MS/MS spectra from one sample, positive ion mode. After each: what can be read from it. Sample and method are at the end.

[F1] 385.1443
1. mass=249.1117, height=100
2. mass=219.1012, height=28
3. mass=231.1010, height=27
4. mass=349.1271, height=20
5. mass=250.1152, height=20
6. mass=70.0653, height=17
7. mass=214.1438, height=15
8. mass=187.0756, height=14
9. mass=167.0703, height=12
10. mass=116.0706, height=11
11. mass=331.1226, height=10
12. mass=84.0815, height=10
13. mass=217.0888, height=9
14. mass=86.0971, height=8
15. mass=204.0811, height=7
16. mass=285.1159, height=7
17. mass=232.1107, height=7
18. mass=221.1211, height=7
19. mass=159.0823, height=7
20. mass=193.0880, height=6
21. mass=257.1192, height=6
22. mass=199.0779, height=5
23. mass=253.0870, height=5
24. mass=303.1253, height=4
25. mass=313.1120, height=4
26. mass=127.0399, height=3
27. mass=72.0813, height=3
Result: Fragments with one fitting formula: 116.0706 C5H10NO2+, 86.0971 C5H12N+, 84.0815 C5H10N+, 70.0653 C4H8N+. tR 1.7 min.

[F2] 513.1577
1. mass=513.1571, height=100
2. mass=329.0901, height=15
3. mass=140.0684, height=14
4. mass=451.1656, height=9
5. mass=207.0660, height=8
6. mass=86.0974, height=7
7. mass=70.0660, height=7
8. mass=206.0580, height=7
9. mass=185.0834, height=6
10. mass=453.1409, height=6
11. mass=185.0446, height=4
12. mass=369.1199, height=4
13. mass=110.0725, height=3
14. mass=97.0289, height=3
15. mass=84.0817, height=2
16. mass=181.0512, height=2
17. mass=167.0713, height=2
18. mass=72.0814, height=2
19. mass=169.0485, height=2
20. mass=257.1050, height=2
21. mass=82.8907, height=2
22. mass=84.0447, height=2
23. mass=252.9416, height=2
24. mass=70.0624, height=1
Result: Fragments with one fitting formula: 86.0974 C5H12N+, 84.0817 C5H10N+, 84.0447 C4H6NO+, 72.0814 C4H10N+, 70.0660 C4H8N+. tR 1.7 min.

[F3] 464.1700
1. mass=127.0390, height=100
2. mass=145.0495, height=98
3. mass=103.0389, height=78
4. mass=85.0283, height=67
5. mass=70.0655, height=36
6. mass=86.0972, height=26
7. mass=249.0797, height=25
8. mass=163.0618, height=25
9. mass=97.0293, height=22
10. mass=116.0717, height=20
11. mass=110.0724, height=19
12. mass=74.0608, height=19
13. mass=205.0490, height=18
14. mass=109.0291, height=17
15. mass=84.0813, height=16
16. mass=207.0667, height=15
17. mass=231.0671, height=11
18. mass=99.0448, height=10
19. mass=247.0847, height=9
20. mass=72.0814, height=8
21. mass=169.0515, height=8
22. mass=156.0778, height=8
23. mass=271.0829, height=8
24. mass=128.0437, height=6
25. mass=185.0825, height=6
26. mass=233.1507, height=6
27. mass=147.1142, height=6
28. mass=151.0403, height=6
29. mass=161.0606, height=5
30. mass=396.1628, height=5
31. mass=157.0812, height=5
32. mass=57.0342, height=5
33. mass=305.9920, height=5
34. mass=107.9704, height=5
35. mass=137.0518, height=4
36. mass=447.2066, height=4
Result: Fragments with one fitting formula: 116.0717 C5H10NO2+, 109.0291 C6H5O2+, 103.0389 C4H7O3+, 97.0293 C5H5O2+, 86.0972 C5H12N+, 85.0283 C4H5O2+, 74.0608 C3H8NO+, 70.0655 C4H8N+. Candidate ion formulas, none certain: C26H26NO7+ (100% of fragment height). tR 1.7 min.

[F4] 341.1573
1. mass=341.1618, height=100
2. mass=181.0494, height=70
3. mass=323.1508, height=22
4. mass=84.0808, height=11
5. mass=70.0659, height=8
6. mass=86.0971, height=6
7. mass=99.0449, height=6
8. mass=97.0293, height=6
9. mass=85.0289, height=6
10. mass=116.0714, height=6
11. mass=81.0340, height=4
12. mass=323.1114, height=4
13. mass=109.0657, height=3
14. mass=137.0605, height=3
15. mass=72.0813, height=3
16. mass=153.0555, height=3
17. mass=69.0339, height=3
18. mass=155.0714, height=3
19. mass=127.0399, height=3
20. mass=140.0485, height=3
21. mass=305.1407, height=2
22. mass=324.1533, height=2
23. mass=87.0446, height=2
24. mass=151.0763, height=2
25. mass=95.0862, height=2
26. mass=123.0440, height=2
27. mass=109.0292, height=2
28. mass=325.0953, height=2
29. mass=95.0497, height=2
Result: Fragments with one fitting formula: 116.0714 C5H10NO2+, 99.0449 C5H7O2+, 97.0293 C5H5O2+, 86.0971 C5H12N+, 85.0289 C4H5O2+, 84.0808 C5H10N+, 70.0659 C4H8N+. tR 1.7 min.

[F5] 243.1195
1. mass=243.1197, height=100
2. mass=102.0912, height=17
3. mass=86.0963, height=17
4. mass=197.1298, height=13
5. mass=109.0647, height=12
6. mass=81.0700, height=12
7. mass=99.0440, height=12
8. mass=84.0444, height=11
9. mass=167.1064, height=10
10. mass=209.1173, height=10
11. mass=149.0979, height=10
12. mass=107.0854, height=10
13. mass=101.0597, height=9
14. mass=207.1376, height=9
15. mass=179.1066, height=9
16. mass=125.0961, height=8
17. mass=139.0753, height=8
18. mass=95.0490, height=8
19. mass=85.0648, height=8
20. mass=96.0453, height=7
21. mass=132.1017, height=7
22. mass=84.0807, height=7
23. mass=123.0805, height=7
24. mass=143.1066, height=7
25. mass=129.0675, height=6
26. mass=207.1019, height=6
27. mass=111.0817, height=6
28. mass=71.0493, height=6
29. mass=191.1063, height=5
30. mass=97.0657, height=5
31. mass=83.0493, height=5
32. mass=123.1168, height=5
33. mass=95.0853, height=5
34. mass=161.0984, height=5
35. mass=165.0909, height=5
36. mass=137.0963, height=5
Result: Fragments with one fitting formula: 111.0817 C7H11O+, 107.0854 C8H11+, 86.0963 C5H12N+, 84.0807 C5H10N+, 81.0700 C6H9+. tR 1.7 min.

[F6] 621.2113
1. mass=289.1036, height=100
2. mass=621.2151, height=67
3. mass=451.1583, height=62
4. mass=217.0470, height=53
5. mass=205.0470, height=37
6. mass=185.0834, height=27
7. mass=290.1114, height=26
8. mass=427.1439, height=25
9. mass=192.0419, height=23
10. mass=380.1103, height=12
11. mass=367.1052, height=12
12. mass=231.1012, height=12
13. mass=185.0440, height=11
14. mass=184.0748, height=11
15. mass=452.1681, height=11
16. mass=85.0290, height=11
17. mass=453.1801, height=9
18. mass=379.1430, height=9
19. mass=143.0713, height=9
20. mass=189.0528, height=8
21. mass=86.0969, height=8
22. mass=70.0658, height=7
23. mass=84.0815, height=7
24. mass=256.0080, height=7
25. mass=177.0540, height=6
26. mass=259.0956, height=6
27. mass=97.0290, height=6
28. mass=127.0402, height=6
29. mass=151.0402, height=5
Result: Assigned ions: 289.1036 C14H18NaO5+, 231.1012 C14H15O3+, 217.0470 C10H10NaO4+, 205.0470 C9H10NaO4+. Tentative composition C28H38NaO14+. tR 1.7 min.

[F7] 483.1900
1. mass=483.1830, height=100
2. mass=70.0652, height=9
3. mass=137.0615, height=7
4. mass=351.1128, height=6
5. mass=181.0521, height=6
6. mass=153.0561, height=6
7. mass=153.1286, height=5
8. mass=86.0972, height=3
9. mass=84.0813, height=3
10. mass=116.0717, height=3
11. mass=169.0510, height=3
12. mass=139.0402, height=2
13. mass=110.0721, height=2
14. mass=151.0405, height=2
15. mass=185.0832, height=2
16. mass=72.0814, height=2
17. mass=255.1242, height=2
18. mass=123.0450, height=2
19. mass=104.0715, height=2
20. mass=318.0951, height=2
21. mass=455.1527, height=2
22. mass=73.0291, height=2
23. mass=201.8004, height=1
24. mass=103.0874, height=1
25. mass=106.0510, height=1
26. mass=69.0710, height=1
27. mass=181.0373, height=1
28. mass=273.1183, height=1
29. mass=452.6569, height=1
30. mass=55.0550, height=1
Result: Fragments with one fitting formula: 153.1286 C10H17O+, 123.0450 C7H7O2+, 116.0717 C5H10NO2+, 104.0715 C4H10NO2+, 86.0972 C5H12N+, 84.0813 C5H10N+, 72.0814 C4H10N+, 70.0652 C4H8N+. tR 1.7 min.

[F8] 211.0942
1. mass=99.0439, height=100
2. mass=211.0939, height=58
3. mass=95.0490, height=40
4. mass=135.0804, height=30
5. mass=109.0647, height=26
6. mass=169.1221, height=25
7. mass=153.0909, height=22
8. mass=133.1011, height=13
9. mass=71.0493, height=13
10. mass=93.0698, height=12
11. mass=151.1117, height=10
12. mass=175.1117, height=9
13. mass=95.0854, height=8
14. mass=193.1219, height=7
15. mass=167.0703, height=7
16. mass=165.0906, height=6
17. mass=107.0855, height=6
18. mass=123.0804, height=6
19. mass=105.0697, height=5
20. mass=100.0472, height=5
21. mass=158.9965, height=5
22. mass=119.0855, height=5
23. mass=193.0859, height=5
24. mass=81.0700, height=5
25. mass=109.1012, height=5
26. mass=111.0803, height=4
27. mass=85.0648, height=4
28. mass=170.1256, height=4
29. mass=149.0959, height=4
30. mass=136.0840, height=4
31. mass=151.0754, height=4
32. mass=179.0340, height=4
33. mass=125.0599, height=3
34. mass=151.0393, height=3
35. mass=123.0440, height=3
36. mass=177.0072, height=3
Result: Fragments: 99.0439 C5H7O2+, 95.0490 C6H7O+. Tentative composition C9H16NaO4+. tR 1.8 min.

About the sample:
Organism: Homo sapiens
MS platform: Q Exactive
Preparation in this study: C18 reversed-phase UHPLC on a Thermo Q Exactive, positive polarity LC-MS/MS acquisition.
Method: C18 RP-UHPLC, positive mode, Q Exactive
Material: feces
Title: ONR HumanStudy
Keywords: Sleep
